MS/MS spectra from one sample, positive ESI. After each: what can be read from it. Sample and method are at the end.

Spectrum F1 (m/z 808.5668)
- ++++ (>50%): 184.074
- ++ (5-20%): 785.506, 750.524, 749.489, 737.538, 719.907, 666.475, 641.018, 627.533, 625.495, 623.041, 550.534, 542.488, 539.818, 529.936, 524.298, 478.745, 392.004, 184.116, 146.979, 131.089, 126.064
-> Ion formula probably C42H83NO11P+. (p = 0.58). tR 12.6 min.
Peak assignments: 146.979 = C3HNO6+•; 184.074 = C12H10NO+; 524.298 = C24H47NO9P+; 550.534 = C39H68N+; 625.495 = C37H70O5P+; 627.533 = C41H71O4+; 749.489 = C39H74O11P+; 750.524 = C39H77NO10P+
Structure candidates for C42H82NO11P [M+H]+, most likely first: CCCCCCCCCCCCCCCC(=O)OCC(COP(=O)([O-])OCC[N+](C)(C)C)OC(=O)CCCCCCCC1OOC(CCCCCCCC)O1 43%; something else 57%

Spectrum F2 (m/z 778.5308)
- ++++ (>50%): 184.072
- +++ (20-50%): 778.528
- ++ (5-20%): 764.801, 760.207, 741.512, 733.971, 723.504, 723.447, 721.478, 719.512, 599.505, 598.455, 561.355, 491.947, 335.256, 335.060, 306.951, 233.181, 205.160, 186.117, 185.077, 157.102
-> Ion formula probably C42H78NNaO8P+. This ion alone may not settle the call. (p = 0.73). tR 12.6 min.
Peak assignments: 561.355 = C29H54O8P+; 599.505 = C39H67O4+; 778.528 = precursor

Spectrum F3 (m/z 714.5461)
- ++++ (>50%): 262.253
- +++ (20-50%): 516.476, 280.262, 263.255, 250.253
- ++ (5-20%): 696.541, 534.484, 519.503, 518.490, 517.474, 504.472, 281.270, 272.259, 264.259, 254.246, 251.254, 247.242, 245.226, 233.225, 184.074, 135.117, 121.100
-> A weak lead: HexCer 34:2;O3, C40H75NO9, [M+H]+. (p = 0.51). tR 12.4 min.
Peak assignments: 121.100 = C9H13+; 135.117 = C10H15+; 184.074 = C12H10NO+; 233.225 = C17H29+; 245.226 = C18H29+; 247.242 = C18H31+; 250.253 = C17H32N+; 254.246 = C16H32NO+; 262.253 = C18H32N+; 272.259 = C16H34NO2+; 280.262 = C18H34NO+; 516.476 = C34H62NO2+; 517.474 = C38H61+; 518.490 = C34H64NO2+; 534.484 = C34H64NO3+; 696.541 = C40H74NO8+

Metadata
Source given for the study: Mus musculus
Mass spectrometer: maXis
Preparation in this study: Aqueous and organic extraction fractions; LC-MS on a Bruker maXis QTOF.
Extract: aqueous
Material: chow diet
Study: Mouse dataset
Accession: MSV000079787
